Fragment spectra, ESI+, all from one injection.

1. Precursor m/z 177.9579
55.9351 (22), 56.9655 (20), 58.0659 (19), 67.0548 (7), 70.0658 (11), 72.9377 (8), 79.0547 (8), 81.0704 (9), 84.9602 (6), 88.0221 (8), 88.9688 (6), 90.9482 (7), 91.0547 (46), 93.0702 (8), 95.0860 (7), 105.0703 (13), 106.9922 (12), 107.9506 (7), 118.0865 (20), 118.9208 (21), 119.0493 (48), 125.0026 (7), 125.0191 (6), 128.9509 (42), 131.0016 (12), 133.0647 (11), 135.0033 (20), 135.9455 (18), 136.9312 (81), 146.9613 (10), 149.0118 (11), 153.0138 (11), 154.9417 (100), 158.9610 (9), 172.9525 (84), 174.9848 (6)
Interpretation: Likely metal adduct ion. (p = 0.58). Retention 109 s.

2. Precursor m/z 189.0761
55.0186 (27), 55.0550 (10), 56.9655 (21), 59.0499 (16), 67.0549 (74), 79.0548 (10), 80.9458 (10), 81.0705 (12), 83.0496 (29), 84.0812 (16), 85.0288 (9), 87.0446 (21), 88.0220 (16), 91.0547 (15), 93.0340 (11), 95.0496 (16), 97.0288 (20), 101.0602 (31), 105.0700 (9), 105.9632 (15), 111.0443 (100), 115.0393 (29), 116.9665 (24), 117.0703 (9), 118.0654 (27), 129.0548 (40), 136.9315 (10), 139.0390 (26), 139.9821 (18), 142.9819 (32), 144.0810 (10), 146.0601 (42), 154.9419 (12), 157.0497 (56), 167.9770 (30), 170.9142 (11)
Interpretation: Losses from the precursor: CH4O to 157.0497, C2H4O2 to 129.0548. Low-mass fragments fit 118.0654 C8H8N+, 115.0393 C5H7O3+, 101.0602 C5H9O2+, 97.0288 C5H5O2+, 95.0496 C6H7O+, 87.0446 C4H7O2+, 85.0288 C4H5O2+, 84.0812 C5H10N+, 83.0496 C5H7O+, 81.0705 C6H9+, 79.0548 C6H7+, 67.0549 C5H7+, 59.0499 C3H7O+, 55.0550 C4H7+, 55.0186 C3H3O+. No confident formula. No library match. Retention 109 s.

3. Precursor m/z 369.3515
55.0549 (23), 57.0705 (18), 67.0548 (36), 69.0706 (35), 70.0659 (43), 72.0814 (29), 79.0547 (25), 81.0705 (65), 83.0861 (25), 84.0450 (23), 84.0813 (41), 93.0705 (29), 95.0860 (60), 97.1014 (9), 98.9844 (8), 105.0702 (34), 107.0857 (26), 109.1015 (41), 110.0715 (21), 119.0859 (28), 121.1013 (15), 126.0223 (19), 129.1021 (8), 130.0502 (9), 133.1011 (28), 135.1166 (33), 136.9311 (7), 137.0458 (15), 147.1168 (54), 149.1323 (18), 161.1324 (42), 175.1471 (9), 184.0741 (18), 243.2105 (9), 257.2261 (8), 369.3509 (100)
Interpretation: Low-mass fragments fit 161.1324 C12H17+, 149.1323 C11H17+, 147.1168 C11H15+, 135.1166 C10H15+, 133.1011 C10H13+, 130.0502 C5H8NO3+, 121.1013 C9H13+, 119.0859 C9H11+, 110.0715 C5H8N3+, 109.1015 C8H13+, 107.0857 C8H11+, 105.0702 C8H9+, 97.1014 C7H13+, 95.0860 C7H11+, 93.0705 C7H9+, 84.0813 C5H10N+, 84.0450 C4H6NO+, 83.0861 C6H11+, 81.0705 C6H9+, 79.0547 C6H7+, 72.0814 C4H10N+, 70.0659 C4H8N+, 69.0706 C5H9+, 67.0548 C5H7+, 57.0705 C4H9+, 55.0549 C4H7+. No confident formula. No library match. Retention 109 s.

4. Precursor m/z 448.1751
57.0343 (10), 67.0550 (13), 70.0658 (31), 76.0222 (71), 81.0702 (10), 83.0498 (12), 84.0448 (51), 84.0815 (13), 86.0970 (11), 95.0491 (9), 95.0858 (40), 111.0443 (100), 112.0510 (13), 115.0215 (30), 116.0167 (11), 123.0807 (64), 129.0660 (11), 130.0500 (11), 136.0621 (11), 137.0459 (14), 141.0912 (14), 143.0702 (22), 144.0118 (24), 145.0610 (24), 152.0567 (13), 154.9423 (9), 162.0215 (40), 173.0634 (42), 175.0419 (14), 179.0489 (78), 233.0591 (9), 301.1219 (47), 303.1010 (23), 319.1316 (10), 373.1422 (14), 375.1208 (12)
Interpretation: Low-mass fragments fit 145.0610 C5H9N2O3+, 130.0500 C5H8NO3+, 129.0660 C5H9N2O2+, 95.0858 C7H11+, 86.0970 C5H12N+, 84.0815 C5H10N+, 84.0448 C4H6NO+, 83.0498 C5H7O+, 81.0702 C6H9+, 70.0658 C4H8N+, 67.0550 C5H7+, 57.0343 C3H5O+. Tentative formulas, best first: C18H30N3O8S+ (97% of fragment height). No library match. Retention 109 s.

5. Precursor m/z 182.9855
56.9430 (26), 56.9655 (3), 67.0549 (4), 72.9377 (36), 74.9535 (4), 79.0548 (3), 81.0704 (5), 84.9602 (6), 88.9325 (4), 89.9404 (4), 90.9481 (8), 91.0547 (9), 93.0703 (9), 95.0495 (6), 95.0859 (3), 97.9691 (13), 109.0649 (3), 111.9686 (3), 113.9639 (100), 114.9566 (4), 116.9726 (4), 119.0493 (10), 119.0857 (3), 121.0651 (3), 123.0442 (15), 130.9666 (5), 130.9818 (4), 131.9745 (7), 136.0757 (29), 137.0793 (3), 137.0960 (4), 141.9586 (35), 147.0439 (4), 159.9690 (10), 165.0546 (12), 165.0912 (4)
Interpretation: Likely inorganic or metal-containing ion. (p = 0.80). Retention 110 s.

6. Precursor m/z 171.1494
55.0550 (12, C4H7+), 56.9655 (5), 59.0499 (9, C3H7O+), 67.0549 (6, C5H7+), 68.0502 (7, C4H6N+), 69.0705 (6, C5H9+), 70.0294 (15, C3H4NO+), 70.0658 (8, C4H8N+), 72.0450 (24, C3H6NO+), 72.0814 (6, C4H10N+), 81.0704 (8, C6H9+), 83.0497 (8, C5H7O+), 83.0861 (9, C6H11+), 84.0448 (6, C4H6NO+), 88.9530 (5), 89.0714 (22, C3H9N2O+), 89.9403 (10), 90.9037 (8), 92.0499 (9, C6H6N+), 93.0578 (13, C6H7N+•), 98.0968 (7, C6H12N+), 107.9508 (6), 108.0811 (10, C7H10N+), 111.0444 (9), 122.0194 (7), 126.0915 (100, C7H12NO+), 127.0948 (5), 128.9509 (13), 130.9664 (18), 131.9299 (13), 136.9312 (11), 148.9771 (11), 149.9406 (7), 150.0138 (6), 154.9417 (13), 171.1492 (27, precursor)
Interpretation: C9H19N2O+; most likely C9H18N2O as [M+H]+. No structure assigned. (p = 0.80). Retention 111 s.

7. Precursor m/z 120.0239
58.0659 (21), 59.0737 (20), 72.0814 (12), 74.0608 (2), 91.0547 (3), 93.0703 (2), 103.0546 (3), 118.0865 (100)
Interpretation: No confident formula. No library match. Retention 111 s.

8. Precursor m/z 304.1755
69.0342 (10, C4H5O+), 70.0657 (5), 79.0550 (3), 81.0342 (4), 84.0450 (4), 84.0813 (6), 85.0290 (4), 86.0971 (3), 90.0554 (3), 98.0604 (7), 113.0600 (100, C6H9O2+), 114.0631 (7), 132.0769 (3), 137.0457 (10, C4H9O5+), 148.0039 (5), 150.1027 (4), 181.9793 (6), 194.0930 (4), 199.9900 (3), 254.1134 (12), 272.1239 (10), 286.1394 (14), 287.1428 (3)
Interpretation: [M+NH4]+ of C14H22O6; best candidate, uncertain: C=C(C)C(=O)OCCOCCOCCOC(=O)C(=C)C. (p = 0.63). Retention 111 s.
Candidates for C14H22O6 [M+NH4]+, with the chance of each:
- C=C(C)C(=O)OCCOCCOCCOC(=O)C(=C)C 63%
- something else 37%

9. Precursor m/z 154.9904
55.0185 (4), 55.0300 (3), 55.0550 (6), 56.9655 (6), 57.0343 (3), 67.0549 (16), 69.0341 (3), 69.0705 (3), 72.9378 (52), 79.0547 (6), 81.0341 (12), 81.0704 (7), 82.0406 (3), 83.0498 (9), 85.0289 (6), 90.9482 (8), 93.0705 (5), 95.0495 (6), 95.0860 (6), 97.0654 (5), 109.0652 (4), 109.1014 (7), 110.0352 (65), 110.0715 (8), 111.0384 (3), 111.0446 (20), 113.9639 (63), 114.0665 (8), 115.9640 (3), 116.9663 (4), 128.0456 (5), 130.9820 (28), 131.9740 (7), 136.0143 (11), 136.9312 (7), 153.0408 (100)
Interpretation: Probably not a sample metabolite as such: iron adduct ion, FeC4H7N2O+. (p = 0.94). Retention 111 s.

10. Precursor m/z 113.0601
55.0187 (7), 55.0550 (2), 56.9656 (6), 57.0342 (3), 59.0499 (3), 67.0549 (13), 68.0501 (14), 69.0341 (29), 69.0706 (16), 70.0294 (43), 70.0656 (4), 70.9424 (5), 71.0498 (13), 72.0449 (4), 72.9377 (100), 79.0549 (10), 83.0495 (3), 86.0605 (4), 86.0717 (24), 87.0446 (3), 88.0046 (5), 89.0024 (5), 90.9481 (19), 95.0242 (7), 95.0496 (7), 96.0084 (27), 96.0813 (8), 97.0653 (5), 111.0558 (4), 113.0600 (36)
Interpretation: Best ion formula, uncertain: C6H9O2+. Possibly formed in the source. Retention 111 s.

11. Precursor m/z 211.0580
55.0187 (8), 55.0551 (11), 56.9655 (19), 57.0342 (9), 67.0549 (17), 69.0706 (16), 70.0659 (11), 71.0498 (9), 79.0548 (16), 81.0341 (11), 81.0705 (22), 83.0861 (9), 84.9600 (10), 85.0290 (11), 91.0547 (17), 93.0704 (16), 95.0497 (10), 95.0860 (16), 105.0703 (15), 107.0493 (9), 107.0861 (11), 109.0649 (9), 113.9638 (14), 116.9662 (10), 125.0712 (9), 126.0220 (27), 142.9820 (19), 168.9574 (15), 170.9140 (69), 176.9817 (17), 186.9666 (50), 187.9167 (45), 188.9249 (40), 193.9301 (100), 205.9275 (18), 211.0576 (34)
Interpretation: Low-mass fragments fit 95.0497 C6H7O+, 85.0290 C4H5O2+, 83.0861 C6H11+, 81.0705 C6H9+, 81.0341 C5H5O+, 79.0548 C6H7+, 71.0498 C4H7O+, 69.0706 C5H9+, 67.0549 C5H7+, 57.0342 C3H5O+, 55.0551 C4H7+, 55.0187 C3H3O+. No confident formula. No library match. Retention 112 s.

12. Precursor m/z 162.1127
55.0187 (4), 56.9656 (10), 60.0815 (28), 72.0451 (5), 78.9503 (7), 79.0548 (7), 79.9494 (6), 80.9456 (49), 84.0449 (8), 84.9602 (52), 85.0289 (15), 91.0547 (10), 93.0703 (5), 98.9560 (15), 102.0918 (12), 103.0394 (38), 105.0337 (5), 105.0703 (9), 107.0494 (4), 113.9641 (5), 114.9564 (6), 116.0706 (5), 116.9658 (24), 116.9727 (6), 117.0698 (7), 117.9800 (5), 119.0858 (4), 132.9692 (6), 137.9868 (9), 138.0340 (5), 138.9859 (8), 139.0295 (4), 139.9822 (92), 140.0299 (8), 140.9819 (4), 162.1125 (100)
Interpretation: The ion is C7H16NO3+. Some main peaks are unassigned, so the spectrum may be mixed. Retention 112 s.

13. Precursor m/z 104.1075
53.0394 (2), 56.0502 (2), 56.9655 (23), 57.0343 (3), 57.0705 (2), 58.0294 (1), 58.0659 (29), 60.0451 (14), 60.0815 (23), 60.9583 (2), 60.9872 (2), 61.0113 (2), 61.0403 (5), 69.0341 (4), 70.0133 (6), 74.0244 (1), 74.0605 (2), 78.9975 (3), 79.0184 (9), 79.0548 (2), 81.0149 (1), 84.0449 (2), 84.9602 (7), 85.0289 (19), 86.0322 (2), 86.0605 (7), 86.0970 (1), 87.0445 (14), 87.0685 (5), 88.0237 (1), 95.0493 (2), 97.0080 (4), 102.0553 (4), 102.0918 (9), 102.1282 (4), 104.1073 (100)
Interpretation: Best ion formula, uncertain: C5H14NO+. Retention 112 s.

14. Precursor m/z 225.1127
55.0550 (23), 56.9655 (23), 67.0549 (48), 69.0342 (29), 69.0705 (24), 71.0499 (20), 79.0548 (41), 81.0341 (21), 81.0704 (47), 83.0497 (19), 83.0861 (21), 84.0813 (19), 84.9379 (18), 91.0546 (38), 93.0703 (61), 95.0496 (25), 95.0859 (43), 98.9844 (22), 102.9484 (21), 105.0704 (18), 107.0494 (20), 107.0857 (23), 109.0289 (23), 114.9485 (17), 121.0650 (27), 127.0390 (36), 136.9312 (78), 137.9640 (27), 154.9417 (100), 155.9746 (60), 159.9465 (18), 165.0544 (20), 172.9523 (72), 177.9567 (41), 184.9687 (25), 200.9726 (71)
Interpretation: Losses from the precursor: C5H8O4 to 93.0703, C6H10O4 to 79.0548. Low-mass fragments fit 109.0289 C6H5O2+, 107.0857 C8H11+, 105.0704 C8H9+, 95.0859 C7H11+, 95.0496 C6H7O+, 93.0703 C7H9+, 91.0546 C7H7+, 84.0813 C5H10N+, 83.0861 C6H11+, 83.0497 C5H7O+, 81.0704 C6H9+, 81.0341 C5H5O+, 79.0548 C6H7+, 71.0499 C4H7O+, 69.0705 C5H9+, 69.0342 C4H5O+, 67.0549 C5H7+, 55.0550 C4H7+. No confident formula. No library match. Retention 113 s.

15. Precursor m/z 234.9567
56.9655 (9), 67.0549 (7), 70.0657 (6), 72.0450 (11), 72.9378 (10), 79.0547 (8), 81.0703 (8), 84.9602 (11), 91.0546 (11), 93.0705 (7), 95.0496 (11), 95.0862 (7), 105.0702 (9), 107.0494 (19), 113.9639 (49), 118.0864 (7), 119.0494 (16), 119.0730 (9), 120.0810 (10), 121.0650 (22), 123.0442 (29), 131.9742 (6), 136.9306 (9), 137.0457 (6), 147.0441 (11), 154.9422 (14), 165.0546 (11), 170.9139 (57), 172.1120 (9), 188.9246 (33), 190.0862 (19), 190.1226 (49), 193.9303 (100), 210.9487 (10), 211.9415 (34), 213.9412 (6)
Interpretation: Probably not a sample metabolite as such: iron adduct ion, FeC5H8N2O3Cl+. A better scan would help confirm this. (p = 0.77). Retention 113 s.

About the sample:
Sample origin: Mus musculus
Acquired on: Q Exactive
Preparation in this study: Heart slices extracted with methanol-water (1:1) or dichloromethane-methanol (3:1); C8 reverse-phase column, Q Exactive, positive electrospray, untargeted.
Method: C8 column, positive mode, Q Exactive
Extract: methanol-water (1:1)
Latitude and longitude as deposited: 35.19 N, 97.44 W
Material: heart slices
Project: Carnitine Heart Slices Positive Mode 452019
